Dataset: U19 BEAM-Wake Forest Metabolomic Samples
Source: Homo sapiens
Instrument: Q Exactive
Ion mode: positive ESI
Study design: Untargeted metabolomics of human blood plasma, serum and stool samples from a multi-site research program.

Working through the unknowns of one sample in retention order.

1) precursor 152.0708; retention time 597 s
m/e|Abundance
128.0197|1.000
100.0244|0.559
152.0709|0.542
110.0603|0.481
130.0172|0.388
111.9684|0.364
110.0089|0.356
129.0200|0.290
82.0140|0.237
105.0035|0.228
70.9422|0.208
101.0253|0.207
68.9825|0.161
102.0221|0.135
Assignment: Likely formula C8H9NO2 ([M+H]+, ion C8H10NO2+). Some main peaks are unassigned, so the spectrum may be mixed.

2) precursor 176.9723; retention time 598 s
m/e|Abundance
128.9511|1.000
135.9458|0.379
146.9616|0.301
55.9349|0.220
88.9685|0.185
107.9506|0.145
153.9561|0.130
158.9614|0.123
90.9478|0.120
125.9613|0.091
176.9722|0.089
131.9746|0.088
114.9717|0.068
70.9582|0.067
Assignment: Reads as inorganic or metal-containing ion. (p = 0.80)

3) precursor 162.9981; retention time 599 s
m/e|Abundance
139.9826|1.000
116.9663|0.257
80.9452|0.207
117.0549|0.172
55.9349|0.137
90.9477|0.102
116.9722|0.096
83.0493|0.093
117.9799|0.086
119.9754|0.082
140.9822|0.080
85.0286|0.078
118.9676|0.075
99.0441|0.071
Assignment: Reads as inorganic or metal-containing ion. (p = 0.65)
